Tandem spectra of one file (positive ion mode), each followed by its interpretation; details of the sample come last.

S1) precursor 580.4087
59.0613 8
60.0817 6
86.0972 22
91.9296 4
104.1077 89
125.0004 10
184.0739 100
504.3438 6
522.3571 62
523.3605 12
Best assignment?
Tentative composition C28H59N3O7P+. (p = 0.74). Retention 4.1 min.
Fragment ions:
- 59.0613 = C2H7N2+
- 60.0817 = C3H10N+
- 86.0972 = C5H12N+
- 104.1077 = C5H14NO+
- 504.3438 = C26H51NO6P+
- 522.3571 = C26H53NO7P+

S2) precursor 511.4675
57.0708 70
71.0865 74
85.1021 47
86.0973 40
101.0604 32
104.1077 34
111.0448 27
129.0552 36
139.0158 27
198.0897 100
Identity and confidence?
Small ions: 104.1077 C5H14NO+, 86.0973 C5H12N+, 85.1021 C6H13+, 71.0865 C5H11+, 57.0708 C4H9+. Often a marker: 104.1077 (choline); isomers are possible. Formula: undetermined. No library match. Retention 3.8 min.

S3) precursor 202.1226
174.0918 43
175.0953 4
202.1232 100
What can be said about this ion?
Tentatively 6-ethoxy-2,4-dimethylquinoline, CCOc1ccc2nc(C)cc(C)c2c1 (C13H15NO, [M+H]+). (p = 0.67). Retention 4.2 min.
Fragment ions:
- 174.0918 = C11H12NO+
- 202.1232 = C13H16NO+ (precursor)
Candidates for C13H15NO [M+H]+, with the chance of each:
- 6-ethoxy-2,4-dimethylquinoline, CCOc1ccc2nc(C)cc(C)c2c1, p=67%
- something else, p=33%

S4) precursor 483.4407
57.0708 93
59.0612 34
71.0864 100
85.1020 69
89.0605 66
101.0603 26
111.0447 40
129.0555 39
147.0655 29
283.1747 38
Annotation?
C30H59O4+; most likely C30H58O4 as [M+H]+. No structure assigned. (p = 0.76). Retention 4.0 min.
Fragment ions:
- 57.0708 = C4H9+
- 71.0864 = C5H11+
- 85.1020 = C6H13+
- 101.0603 = C5H9O2+
- 111.0447 = C6H7O2+
- 129.0555 = C6H9O3+
- 147.0655 = C6H11O4+
Candidates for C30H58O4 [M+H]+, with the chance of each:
- bis(10-methylundecyl) hexanedioate, CC(C)CCCCCCCCCOC(=O)CCCCC(=O)OCCCCCCCCCC(C)C, p=7%
- didodecyl hexanedioate, CCCCCCCCCCCCOC(=O)CCCCC(=O)OCCCCCCCCCCCC, p=4%
- something else, p=89%

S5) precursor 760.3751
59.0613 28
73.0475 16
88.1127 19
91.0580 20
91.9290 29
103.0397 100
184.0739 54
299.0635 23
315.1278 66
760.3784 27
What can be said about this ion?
Small ions: 103.0397 C4H7O3+, 88.1127 C5H14N+, 59.0613 C2H7N2+. Formula: undetermined. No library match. Retention 4.2 min.

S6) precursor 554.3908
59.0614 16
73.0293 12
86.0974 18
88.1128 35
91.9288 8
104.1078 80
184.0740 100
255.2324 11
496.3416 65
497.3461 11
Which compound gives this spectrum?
Tentative composition C26H57N3O7P+. (p = 0.72). Retention 4.2 min.
Fragment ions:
- 59.0614 = C2H7N2+
- 73.0293 = C3H5O2+
- 86.0974 = C5H12N+
- 88.1128 = C5H14N+
- 104.1078 = C5H14NO+
- 255.2324 = C16H31O2+
- 496.3416 = C24H51NO7P+

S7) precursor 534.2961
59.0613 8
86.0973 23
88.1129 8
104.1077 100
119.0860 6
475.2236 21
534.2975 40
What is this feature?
Likely the lipid LPC 16:0 (C24H50NO7P, [M+K]+). (p = 0.83). Retention 4.0 min.
Fragment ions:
- 86.0973 = C5H12N+
- 88.1129 = C5H14N+
- 104.1077 = C5H14NO+
- 119.0860 = C9H11+
- 475.2236 = C21H41KO7P+
- 534.2975 = C24H50KNO7P+ (precursor)

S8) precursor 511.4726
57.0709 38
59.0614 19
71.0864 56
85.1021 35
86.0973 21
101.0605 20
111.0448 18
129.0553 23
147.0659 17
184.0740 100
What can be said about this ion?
Small ions: 86.0973 C5H12N+, 85.1021 C6H13+, 71.0864 C5H11+, 59.0614 C2H7N2+, 57.0709 C4H9+. Formula: undetermined. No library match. Retention 4.0 min.

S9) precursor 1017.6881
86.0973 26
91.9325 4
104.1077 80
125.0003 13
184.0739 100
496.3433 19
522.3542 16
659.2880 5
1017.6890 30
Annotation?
Small ions: 104.1077 C5H14NO+, 86.0973 C5H12N+. Often a marker: 104.1077 (choline); isomers are possible. Formula: undetermined. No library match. Retention 4.2 min.

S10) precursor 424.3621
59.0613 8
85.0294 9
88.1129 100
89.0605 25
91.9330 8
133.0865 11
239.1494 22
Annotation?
Tentative composition C22H50NO6+. Likely class: Organooxygen compounds. (p = 0.86). Retention 3.9 min.
Fragment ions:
- 85.0294 = C4H5O2+
- 239.1494 = C10H23O6+

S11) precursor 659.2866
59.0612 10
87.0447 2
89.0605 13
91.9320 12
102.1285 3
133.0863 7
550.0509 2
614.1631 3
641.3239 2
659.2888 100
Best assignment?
Tentative composition C33H50NaO8P2+. This ion alone may not settle the call. Retention 4.2 min.

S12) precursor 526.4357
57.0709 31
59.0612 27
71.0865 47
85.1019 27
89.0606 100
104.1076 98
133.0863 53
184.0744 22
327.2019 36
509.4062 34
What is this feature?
Tentative composition C27H60NO8+. This scan alone may not settle the call. (p = 0.71). Retention 4.0 min.
Fragment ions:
- 57.0709 = C4H9+
- 71.0865 = C5H11+
- 85.1019 = C6H13+
- 327.2019 = C14H31O8+
- 509.4062 = C27H57O8+

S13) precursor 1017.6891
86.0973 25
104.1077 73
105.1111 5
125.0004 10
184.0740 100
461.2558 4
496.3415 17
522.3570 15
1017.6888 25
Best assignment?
Small ions: 104.1077 C5H14NO+, 86.0973 C5H12N+. Often a marker: 104.1077 (choline); isomers are possible. Formula: undetermined. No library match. Retention 3.9 min.

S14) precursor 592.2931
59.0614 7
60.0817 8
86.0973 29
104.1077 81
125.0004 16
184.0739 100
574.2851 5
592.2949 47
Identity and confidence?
Small ions: 104.1077 C5H14NO+, 86.0973 C5H12N+, 60.0817 C3H10N+, 59.0614 C2H7N2+. Often a marker: 104.1077 (choline); isomers are possible. Formula: undetermined. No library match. Retention 3.9 min.

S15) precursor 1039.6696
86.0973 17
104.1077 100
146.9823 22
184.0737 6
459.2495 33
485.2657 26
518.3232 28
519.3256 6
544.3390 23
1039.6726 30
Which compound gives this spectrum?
Likely the lipid LPC 18:2 (C26H50NO7P, [2M+H]+). This ion alone may not settle the call. (p = 0.76). Retention 3.9 min.
Fragment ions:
- 86.0973 = C5H12N+
- 104.1077 = C5H14NO+
- 1039.6726 = C52H101N2O14P2+ (precursor)

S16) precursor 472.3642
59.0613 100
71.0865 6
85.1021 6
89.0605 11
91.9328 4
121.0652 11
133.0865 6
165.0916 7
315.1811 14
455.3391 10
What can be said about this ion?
C26H50NO6+; most likely C26H46O6 as [M+NH4]+. No structure assigned. Much of the strong signal is not assigned to this ion. Retention 4.0 min.

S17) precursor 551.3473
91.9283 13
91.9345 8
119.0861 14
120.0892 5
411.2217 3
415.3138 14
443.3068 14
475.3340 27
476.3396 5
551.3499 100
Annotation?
Small ions: 119.0861 C9H11+. Formula: undetermined. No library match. Retention 3.8 min.

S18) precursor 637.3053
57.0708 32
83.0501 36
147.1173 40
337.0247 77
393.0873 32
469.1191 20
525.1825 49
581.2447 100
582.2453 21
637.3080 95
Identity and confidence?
Tentative composition C33H51O8P2+. (p = 0.66). Retention 4.2 min.
Fragment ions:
- 57.0708 = C4H9+
- 83.0501 = C5H7O+
- 147.1173 = C11H15+
- 393.0873 = C15H23O8P2+
- 469.1191 = C21H27O8P2+
- 525.1825 = C25H35O8P2+
- 581.2447 = C29H43O8P2+
- 637.3080 = C33H51O8P2+ (precursor)

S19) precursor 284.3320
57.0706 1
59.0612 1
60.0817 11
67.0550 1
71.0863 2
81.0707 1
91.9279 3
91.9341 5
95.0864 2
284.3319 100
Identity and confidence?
Tentatively cetrimonium, CCCCCCCCCCCCCCCC[N+](C)(C)C or a related isomer (C19H42N, [M]+). Retention 3.9 min.

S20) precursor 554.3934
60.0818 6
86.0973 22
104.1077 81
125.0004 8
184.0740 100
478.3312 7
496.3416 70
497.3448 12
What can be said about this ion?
C26H57N3O7P+; most likely C26H53N2O7P as [M+NH4]+. No structure assigned. (p = 0.72). Retention 3.9 min.
Fragment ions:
- 60.0818 = C3H10N+
- 86.0973 = C5H12N+
- 104.1077 = C5H14NO+
- 125.0004 = C2H6O4P+
- 478.3312 = C24H49NO6P+
- 496.3416 = C24H51NO7P+

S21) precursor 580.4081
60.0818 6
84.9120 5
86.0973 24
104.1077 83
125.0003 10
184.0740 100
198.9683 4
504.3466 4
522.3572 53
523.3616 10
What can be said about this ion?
Tentative composition C28H59N3O7P+. Likely class: Glycerophospholipids. (p = 0.74). Retention 4.0 min.
Fragment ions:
- 60.0818 = C3H10N+
- 86.0973 = C5H12N+
- 104.1077 = C5H14NO+
- 504.3466 = C26H51NO6P+
- 522.3572 = C26H53NO7P+

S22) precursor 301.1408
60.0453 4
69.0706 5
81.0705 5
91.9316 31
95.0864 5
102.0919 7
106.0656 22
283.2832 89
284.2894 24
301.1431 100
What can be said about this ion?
Tentative composition C13H21N2O6+. The call may need more than this one scan. Retention 4.0 min.

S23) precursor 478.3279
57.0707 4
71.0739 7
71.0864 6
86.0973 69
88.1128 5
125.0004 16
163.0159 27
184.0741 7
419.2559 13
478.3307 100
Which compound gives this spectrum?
Likely the lipid LPC 16:0 (C24H50NO7P, [M+H-H2O]+). (p = 0.81). Retention 3.9 min.
Fragment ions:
- 57.0707 = C4H9+
- 71.0864 = C5H11+
- 86.0973 = C5H12N+
- 88.1128 = C5H14N+
- 125.0004 = C2H6O4P+
- 163.0159 = C5H8O4P+
- 419.2559 = C21H40O6P+
- 478.3307 = C24H49NO6P+ (precursor)

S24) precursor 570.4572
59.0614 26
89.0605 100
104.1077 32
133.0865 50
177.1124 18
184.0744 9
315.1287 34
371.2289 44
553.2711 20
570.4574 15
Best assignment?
Ion formula C29H64NO9+; adduct and structure open. Likely class: Organooxygen compounds. This scan alone may not settle the call. (p = 0.95). Retention 4.2 min.
Fragment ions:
- 89.0605 = C4H9O2+
- 133.0865 = C6H13O3+
- 177.1124 = C8H17O4+
- 371.2289 = C16H35O9+
- 570.4574 = C29H64NO9+ (precursor)

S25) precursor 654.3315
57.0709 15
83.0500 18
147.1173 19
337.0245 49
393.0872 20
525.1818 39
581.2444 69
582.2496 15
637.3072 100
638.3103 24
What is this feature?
Tentatively CC(C)(C)c1ccc(OP2(=O)OCC3(CO2)COP(=O)(Oc2ccc(C(C)(C)C)cc2C(C)(C)C)OC3)c(C(C)(C)C)c1 (C33H50O8P2, [M+NH4]+). (p = 0.64). Retention 4.2 min.
Fragment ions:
- 57.0709 = C4H9+
- 83.0500 = C5H7O+
- 147.1173 = C11H15+
- 393.0872 = C15H23O8P2+
- 525.1818 = C25H35O8P2+
- 581.2444 = C29H43O8P2+
- 637.3072 = C33H51O8P2+
Candidates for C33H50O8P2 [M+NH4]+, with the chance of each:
- CC(C)(C)c1ccc(OP2(=O)OCC3(CO2)COP(=O)(Oc2ccc(C(C)(C)C)cc2C(C)(C)C)OC3)c(C(C)(C)C)c1, p=64%
- something else, p=36%

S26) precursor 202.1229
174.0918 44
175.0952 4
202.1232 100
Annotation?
Tentatively 6-ethoxy-2,4-dimethylquinoline, CCOc1ccc2nc(C)cc(C)c2c1 (C13H15NO, [M+H]+). Likely class: Quinolines and derivatives. (p = 0.67). Retention 4.0 min.
Fragment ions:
- 174.0918 = C11H12NO+
- 202.1232 = C13H16NO+ (precursor)
Candidates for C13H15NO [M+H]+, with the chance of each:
- 6-ethoxy-2,4-dimethylquinoline, CCOc1ccc2nc(C)cc(C)c2c1, p=67%
- something else, p=33%

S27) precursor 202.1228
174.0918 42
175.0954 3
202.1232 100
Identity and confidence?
Tentatively 6-ethoxy-2,4-dimethylquinoline, CCOc1ccc2nc(C)cc(C)c2c1 (C13H15NO, [M+H]+). Likely class: Quinolines and derivatives. (p = 0.67). Retention 3.9 min.
Fragment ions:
- 174.0918 = C11H12NO+
- 202.1232 = C13H16NO+ (precursor)
Candidates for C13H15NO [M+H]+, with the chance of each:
- 6-ethoxy-2,4-dimethylquinoline, CCOc1ccc2nc(C)cc(C)c2c1, p=67%
- something else, p=33%

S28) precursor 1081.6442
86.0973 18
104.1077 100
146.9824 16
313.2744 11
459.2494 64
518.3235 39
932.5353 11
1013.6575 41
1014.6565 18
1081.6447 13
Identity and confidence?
Small ions: 104.1077 C5H14NO+, 86.0973 C5H12N+. Often a marker: 104.1077 (choline); isomers are possible. Formula: undetermined. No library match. Retention 4.0 min.

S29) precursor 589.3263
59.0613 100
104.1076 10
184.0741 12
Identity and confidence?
Small ions: 104.1076 C5H14NO+, 59.0613 C2H7N2+. Formula: undetermined. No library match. Retention 4.0 min.

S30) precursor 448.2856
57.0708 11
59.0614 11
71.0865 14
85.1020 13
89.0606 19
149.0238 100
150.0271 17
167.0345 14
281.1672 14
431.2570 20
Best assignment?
Small ions: 89.0606 C4H9O2+, 85.1020 C6H13+, 71.0865 C5H11+, 59.0614 C2H7N2+, 57.0708 C4H9+. Often a marker: 89.0606 (polyethylene glycol unit); isomers are possible. Formula: undetermined. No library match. Retention 3.9 min.

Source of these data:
Organism or sample type: Homo sapiens
Instrument: Q-Exactive
Preparation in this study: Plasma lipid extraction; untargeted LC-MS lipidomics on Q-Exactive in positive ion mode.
Method: positive mode LC-MS, Q-Exactive
Clinical group: normal control
Material: plasma
Title: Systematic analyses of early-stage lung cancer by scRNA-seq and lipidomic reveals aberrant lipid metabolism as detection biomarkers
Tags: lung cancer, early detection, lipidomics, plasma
